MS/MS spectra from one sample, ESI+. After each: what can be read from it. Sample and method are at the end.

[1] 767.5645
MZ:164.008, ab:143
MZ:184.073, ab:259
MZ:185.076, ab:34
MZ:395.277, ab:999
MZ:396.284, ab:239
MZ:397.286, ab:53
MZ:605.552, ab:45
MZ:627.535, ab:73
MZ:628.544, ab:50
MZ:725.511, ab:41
Tentative composition C42H80NaO10+. tR 9.0 min.
Peaks: 605.552 C39H73O4+; 184.073 C9H12O4+•

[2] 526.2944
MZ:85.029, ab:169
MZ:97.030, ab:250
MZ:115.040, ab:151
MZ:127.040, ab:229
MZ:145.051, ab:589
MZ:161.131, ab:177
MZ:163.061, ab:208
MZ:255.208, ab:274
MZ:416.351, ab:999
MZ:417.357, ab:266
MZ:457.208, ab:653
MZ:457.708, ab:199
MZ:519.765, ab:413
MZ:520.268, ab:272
Fragments with one fitting formula: 127.040 C6H7O3+, 85.029 C4H5O2+. tR 4.5 min.

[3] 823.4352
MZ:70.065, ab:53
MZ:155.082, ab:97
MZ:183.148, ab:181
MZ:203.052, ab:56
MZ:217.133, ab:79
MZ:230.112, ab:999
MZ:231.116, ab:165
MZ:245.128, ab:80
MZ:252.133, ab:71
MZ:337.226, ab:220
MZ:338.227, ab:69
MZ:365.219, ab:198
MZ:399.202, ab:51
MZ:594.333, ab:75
Tentative composition C41H59N8O10+. Another ion of the same compound would help confirm this. tR 4.5 min.
Peaks: 594.333 C37H44N3O4+; 252.133 C12H18N3O3+; 245.128 C14H17N2O2+; 230.112 C9H16N3O4+; 217.133 C13H17N2O+; 183.148 C10H19N2O+; 155.082 C7H11N2O2+; 70.065 C4H8N+

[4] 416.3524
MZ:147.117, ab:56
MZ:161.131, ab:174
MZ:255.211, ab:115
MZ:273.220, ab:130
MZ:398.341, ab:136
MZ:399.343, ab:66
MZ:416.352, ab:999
[M+H]+ of C27H45NO2, probably Tomatidine, CC1CCC2(NC1)OC1CC3C4CCC5CC(O)CCC5(C)C4CCC3(C)C1C2C. Class: Steroids and steroid derivatives. tR 4.6 min.
Peaks: 416.352 C27H46NO2+ (precursor); 398.341 C27H44NO+ (H2O lost); 273.220 C19H29O+; 255.211 C19H27+; 147.117 C11H15+
Possible structures for C27H45NO2 [M+H]+ (probability): Tomatidine, CC1CCC2(NC1)OC1CC3C4CCC5CC(O)CCC5(C)C4CCC3(C)C1C2C 0.78; none of these 0.22

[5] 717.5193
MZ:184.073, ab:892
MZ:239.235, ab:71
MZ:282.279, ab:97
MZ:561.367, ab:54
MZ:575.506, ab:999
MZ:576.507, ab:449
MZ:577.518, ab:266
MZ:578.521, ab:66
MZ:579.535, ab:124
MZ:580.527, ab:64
Formula candidates: C38H74N2O8P+ (score 0.17, explains 94%). tR 9.8 min.

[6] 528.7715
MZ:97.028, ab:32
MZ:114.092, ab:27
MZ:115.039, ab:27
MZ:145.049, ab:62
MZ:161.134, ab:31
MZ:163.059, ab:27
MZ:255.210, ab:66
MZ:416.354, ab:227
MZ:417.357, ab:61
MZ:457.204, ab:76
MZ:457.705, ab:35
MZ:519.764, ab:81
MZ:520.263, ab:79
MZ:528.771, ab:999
Fragments with one fitting formula: 115.039 C5H7O3+, 114.092 C6H12NO+. tR 4.5 min.

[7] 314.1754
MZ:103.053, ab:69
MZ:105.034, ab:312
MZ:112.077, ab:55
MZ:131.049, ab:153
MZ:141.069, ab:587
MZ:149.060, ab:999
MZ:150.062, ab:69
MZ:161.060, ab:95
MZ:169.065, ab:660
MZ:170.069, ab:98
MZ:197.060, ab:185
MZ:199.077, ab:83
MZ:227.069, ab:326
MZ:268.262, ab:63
Tentative composition C19H24NO3+. A better scan would help confirm this. tR 6.5 min.
Peaks: 227.069 C14H11O3+ (C5H13N lost); 197.060 C13H9O2+; 169.065 C12H9O+; 161.060 C10H9O2+; 149.060 C9H9O2+; 141.069 C11H9+; 131.049 C9H7O+; 105.034 C7H5O+

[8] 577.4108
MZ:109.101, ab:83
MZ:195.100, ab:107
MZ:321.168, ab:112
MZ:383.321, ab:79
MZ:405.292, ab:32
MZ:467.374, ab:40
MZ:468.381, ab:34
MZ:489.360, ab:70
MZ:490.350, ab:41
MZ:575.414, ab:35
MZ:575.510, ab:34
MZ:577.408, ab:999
Tentative composition C32H58NaO7+. tR 10.4 min.
Peaks: 577.408 C32H58NaO7+ (precursor); 489.360 C30H49O5+ (C2H9NaO2 lost); 467.374 C28H51O5+; 321.168 C16H26NaO5+; 195.100 C11H15O3+; 109.101 C8H13+

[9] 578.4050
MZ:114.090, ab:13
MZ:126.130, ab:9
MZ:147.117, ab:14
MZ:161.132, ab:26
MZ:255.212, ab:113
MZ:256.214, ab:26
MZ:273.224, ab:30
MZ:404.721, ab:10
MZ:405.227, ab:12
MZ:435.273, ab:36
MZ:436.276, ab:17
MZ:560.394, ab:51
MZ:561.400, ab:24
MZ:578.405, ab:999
[M+H]+ of C33H55NO7; probably CC1CCC2(NC1)OC1CC3C4CCC5CC(OC6OC(CO)C(O)C(O)C6O)CCC5(C)C4CCC3(C)C1C2C or a near isomer. Class: Steroids and steroid derivatives. tR 4.5 min.
Peaks: 578.405 C33H56NO7+ (precursor); 561.400 C33H55NO6+•; 560.394 C33H54NO6+ (H2O lost); 435.273 C25H39O6+; 405.227 C23H33O6+; 255.212 C19H27+; 161.132 C12H17+; 147.117 C11H15+
Possible structures for C33H55NO7 [M+H]+ (probability): CC1CCC2(NC1)OC1CC3C4CCC5CC(OC6OC(CO)C(O)C(O)C6O)CCC5(C)C4CCC3(C)C1C2C 0.70; none of these 0.30

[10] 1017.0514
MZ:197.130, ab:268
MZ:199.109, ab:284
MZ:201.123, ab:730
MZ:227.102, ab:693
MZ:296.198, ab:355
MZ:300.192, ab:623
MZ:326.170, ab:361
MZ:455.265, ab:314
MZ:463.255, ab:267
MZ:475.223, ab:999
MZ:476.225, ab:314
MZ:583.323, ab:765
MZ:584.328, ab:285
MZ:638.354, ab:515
No confident match or formula. tR 5.3 min.

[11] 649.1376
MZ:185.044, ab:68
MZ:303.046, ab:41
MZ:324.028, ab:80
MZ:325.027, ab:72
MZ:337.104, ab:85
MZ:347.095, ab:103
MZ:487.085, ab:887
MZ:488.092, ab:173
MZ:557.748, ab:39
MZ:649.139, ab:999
Tentatively q-Gal-glu, O=c1c(OC2OC(CO)C(O)C(O)C2O)c(-c2ccc(O)c(O)c2)oc2cc(OC3OC(CO)C(O)C(O)C3O)cc(O)c12 or a related isomer (C27H30O17, [M+Na]+). tR 3.5 min.
Peaks: 649.139 C27H30NaO17+ (precursor); 487.085 C21H20NaO12+; 347.095 C12H20NaO10+; 337.104 C18H18NaO5+; 303.046 C13H12NaO7+; 185.044 C8H9O5+

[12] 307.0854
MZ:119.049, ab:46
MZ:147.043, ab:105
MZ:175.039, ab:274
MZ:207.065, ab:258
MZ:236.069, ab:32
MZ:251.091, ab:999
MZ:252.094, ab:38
Reads as metal adduct ion. tR 3.1 min.

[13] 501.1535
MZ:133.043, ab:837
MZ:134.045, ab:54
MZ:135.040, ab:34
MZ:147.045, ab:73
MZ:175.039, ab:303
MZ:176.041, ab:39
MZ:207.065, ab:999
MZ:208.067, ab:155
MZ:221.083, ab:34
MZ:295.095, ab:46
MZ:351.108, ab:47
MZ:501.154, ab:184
Formula candidates: C21H29N2O10S+ (score 0.09, explains 91%). tR 3.4 min.

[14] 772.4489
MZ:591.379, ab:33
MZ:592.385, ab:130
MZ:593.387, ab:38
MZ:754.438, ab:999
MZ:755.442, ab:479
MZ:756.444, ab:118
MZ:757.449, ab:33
C39H66NO14+; most likely C39H65NO14 as [M+H]+. No structure assigned. tR 3.8 min.
Peaks: 754.438 C39H64NO13+ (H2O lost); 592.385 C33H54NO8+

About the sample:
Source given for the study: food metagenome
Instrument: maXis
Sample: setting: solid material, frozen; method: C18 reverse phase UHPLC, ESI positive, Bruker maXis impact HD; material: Cream_cheeses_NFS; extract: ethanol-water (19:1)
Data set: GFOP - Food - Beverage - Data set 1
Tags: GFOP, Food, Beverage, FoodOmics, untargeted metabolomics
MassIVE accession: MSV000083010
